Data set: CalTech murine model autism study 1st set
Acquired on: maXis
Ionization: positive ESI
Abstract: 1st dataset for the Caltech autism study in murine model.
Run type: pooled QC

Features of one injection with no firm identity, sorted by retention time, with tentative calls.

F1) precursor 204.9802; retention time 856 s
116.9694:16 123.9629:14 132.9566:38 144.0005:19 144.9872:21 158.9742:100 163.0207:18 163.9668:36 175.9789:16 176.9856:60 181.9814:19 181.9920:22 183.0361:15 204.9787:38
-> Neutral losses: CO to 176.9856, CH2O2 to 158.9742. Best ion formula, uncertain: C6H5O6S+. A better scan would help confirm this. Much of the strong signal is not assigned to this ion.

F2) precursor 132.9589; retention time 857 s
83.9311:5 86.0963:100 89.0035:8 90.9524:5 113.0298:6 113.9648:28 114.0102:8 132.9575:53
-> Likely iron adduct ion: FeC2H5O3+. A better scan would help confirm this. Estimated probability 0.95.

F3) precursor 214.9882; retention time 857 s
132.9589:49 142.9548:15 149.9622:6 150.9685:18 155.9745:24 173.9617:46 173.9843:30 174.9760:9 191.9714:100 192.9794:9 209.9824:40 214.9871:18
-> Likely inorganic or metal-containing ion. Estimated probability 0.80.

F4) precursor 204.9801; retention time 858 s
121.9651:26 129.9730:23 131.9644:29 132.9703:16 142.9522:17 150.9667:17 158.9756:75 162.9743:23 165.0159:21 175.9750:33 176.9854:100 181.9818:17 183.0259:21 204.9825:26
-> Neutral losses: CO to 176.9854. Best ion formula, uncertain: C6H5O6S+. A better scan would help confirm this. Much of the strong signal is not assigned to this ion.

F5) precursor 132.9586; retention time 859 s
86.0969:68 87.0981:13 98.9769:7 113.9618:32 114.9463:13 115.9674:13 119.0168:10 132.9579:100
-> Likely iron adduct ion: FeC2H5O3+. A better scan would help confirm this. Estimated probability 0.95.

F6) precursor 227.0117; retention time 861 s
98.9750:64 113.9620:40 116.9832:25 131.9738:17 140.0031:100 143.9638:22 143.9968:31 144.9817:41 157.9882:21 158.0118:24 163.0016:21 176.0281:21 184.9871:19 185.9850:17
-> Candidate ion formulas, none certain: C8H7N2O4S+ (score 0.15, explains 38%).

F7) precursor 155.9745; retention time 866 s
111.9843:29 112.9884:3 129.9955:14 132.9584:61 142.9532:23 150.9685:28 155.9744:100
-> Likely inorganic or metal-containing ion. Estimated probability 0.80.

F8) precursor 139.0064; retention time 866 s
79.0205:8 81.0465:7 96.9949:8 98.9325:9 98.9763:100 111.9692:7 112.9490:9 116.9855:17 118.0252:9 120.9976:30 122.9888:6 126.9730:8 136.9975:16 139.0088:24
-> Best ion formula, uncertain: C3H7O4S+. A better scan would help confirm this. Much of the strong signal is not assigned to this ion.

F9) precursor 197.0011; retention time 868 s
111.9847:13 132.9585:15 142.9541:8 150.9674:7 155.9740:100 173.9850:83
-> Likely inorganic or metal-containing ion. Estimated probability 0.80.

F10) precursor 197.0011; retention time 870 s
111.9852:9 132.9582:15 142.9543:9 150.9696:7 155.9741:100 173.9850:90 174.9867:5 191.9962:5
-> Likely inorganic or metal-containing ion. Estimated probability 0.80.

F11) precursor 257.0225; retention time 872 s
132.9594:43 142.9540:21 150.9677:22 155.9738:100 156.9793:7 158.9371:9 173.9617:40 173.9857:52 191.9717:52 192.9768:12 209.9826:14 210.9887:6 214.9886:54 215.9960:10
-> Likely inorganic or metal-containing ion. Estimated probability 0.80.

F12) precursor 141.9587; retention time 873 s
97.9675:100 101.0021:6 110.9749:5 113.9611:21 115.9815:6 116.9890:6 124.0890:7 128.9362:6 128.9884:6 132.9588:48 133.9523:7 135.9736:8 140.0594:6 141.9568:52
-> Likely inorganic or metal-containing ion. Estimated probability 0.80.

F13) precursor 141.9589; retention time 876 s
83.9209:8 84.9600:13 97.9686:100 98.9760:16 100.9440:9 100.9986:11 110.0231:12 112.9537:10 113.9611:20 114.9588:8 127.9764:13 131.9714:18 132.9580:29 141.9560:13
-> Likely inorganic or metal-containing ion. A better scan would help confirm this. Estimated probability 0.74.

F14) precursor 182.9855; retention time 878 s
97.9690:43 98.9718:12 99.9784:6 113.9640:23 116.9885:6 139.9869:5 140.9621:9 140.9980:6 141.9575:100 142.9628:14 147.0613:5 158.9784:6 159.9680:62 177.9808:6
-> Likely inorganic or metal-containing ion. Estimated probability 0.80.

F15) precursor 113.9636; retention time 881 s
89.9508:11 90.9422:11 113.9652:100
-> Likely iron adduct ion: FeC2H4NO+. A better scan would help confirm this. Estimated probability 0.91.
